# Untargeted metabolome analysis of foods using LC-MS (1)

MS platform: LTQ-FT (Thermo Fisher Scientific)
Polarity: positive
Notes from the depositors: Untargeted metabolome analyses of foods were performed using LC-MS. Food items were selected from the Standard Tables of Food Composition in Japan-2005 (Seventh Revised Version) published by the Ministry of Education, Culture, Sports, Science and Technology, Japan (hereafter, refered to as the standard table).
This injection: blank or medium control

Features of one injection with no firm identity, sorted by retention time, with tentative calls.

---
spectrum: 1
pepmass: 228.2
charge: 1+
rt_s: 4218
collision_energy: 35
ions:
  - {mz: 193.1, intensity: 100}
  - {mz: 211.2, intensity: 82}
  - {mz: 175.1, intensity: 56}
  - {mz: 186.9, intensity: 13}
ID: Ion formula probably C13H26NO2+. A better scan would help confirm this. The spectrum may be mixed.

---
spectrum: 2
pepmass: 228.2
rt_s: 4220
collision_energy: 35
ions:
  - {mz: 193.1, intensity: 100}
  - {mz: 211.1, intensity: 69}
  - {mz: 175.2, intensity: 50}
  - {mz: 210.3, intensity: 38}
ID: Ion formula probably C13H26NO2+. A better scan would help confirm this.

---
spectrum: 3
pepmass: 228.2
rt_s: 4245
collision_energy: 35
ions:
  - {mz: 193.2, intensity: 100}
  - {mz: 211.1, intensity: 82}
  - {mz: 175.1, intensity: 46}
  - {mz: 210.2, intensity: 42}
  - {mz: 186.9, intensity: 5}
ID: Ion formula probably C13H26NO2+.

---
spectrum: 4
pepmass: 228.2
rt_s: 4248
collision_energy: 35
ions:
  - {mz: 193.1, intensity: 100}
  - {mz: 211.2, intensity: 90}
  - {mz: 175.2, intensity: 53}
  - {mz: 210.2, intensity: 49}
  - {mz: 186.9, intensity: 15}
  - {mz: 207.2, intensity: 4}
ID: Ion formula probably C13H26NO2+. A better scan would help confirm this.

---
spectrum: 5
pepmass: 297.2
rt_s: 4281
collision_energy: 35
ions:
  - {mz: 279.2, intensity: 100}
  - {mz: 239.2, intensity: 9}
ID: Ion formula probably C18H33O3+. A better scan would help confirm this.

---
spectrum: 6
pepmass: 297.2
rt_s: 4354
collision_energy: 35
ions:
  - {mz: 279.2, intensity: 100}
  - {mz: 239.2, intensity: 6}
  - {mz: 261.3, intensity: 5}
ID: Ion formula probably C18H33O3+. A better scan would help confirm this.

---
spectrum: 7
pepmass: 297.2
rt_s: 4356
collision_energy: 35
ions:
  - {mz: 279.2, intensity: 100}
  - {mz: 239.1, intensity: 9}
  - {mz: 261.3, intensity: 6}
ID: Ion formula probably C18H33O3+. A better scan would help confirm this.

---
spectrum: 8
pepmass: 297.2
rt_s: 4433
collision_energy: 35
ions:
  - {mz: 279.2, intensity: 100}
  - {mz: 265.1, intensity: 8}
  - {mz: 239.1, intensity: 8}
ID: Ion formula probably C18H33O3+. A better scan would help confirm this.

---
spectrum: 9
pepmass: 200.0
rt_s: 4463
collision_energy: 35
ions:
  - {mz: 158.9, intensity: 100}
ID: Reads as inorganic or metal-containing ion. Estimated probability 0.65.

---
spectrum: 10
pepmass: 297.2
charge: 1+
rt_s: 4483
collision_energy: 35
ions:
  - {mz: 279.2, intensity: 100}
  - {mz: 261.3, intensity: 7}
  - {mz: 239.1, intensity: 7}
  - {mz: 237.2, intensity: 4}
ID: Ion formula probably C18H33O3+. Estimated probability 0.71.

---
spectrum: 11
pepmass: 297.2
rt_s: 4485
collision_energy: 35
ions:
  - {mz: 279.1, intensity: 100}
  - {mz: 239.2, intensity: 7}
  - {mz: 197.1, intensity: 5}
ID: Ion formula probably C18H33O3+. A better scan would help confirm this.

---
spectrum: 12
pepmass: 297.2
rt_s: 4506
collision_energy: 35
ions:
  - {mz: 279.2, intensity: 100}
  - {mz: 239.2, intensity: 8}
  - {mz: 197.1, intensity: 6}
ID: Ion formula probably C18H33O3+. A better scan would help confirm this.

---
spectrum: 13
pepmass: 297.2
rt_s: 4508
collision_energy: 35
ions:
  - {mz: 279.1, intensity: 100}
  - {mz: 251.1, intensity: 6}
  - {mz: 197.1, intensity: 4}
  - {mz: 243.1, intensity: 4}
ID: Ion formula probably C18H33O3+. A better scan would help confirm this.

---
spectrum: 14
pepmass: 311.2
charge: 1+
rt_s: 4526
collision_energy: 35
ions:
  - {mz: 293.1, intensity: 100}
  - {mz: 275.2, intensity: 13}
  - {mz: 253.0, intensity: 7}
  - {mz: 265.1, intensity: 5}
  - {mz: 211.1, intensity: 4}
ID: The ion is C18H31O4+. A better scan would help confirm this.

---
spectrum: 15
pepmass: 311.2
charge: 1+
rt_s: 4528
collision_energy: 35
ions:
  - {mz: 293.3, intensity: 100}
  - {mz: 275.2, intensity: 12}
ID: The ion is C18H31O4+. A better scan would help confirm this.

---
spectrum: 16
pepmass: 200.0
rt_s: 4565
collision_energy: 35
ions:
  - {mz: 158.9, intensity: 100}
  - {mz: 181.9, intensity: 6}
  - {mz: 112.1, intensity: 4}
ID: Reads as inorganic or metal-containing ion. Estimated probability 0.65.

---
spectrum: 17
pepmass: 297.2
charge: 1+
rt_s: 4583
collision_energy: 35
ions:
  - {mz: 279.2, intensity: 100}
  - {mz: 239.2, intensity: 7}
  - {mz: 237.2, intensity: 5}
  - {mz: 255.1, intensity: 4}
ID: Ion formula probably C18H33O3+. A better scan would help confirm this. The spectrum may be mixed.

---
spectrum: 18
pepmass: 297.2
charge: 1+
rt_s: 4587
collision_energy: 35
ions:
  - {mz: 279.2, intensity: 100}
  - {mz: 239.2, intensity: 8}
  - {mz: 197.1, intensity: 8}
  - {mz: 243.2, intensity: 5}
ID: Ion formula probably C18H33O3+. A better scan would help confirm this.

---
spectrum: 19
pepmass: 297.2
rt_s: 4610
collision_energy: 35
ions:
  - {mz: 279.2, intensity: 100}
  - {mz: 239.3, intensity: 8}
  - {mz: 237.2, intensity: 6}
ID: Ion formula probably C18H33O3+. A better scan would help confirm this.

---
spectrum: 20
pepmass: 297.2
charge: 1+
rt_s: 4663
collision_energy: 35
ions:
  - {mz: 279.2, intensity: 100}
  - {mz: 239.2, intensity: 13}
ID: Ion formula probably C18H33O3+. This ion alone may not settle the call.

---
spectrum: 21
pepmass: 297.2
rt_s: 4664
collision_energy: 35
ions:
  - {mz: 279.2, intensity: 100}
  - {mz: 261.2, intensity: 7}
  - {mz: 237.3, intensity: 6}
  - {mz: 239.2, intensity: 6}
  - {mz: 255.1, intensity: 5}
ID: Ion formula probably C18H33O3+. This ion alone may not settle the call.

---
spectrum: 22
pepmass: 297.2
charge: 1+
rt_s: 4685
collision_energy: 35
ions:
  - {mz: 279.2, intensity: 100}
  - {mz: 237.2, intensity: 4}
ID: Ion formula probably C18H33O3+. This ion alone may not settle the call.

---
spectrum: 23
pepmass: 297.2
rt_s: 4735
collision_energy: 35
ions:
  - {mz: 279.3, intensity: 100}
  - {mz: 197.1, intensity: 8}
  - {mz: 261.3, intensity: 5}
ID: Ion formula probably C18H33O3+. A better scan would help confirm this.

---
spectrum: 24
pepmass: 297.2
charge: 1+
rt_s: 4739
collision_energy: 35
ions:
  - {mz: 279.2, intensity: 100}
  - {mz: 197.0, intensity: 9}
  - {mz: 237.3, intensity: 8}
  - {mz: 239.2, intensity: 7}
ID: Ion formula probably C18H33O3+. A better scan would help confirm this.

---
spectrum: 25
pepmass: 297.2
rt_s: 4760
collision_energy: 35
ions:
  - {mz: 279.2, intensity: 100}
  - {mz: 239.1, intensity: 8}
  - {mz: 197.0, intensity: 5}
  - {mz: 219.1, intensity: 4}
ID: Ion formula probably C18H33O3+. A better scan would help confirm this.

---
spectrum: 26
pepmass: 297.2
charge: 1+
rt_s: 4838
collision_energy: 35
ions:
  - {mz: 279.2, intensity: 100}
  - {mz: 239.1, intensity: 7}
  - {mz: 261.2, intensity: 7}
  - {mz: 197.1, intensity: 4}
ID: Ion formula probably C18H33O3+. A better scan would help confirm this.

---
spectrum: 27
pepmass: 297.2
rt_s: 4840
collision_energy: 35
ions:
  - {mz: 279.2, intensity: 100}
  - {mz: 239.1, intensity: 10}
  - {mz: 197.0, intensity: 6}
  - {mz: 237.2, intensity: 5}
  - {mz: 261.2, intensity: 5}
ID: Ion formula probably C18H33O3+. A better scan would help confirm this.

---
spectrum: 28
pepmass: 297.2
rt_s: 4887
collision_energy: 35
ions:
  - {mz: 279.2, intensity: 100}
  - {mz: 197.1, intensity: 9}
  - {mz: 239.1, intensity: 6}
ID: Ion formula probably C18H33O3+. A better scan would help confirm this.

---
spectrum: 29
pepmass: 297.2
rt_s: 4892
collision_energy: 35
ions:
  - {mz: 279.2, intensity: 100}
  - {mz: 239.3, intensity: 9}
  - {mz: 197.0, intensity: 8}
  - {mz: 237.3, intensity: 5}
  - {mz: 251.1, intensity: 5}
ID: Ion formula probably C18H33O3+. A better scan would help confirm this.
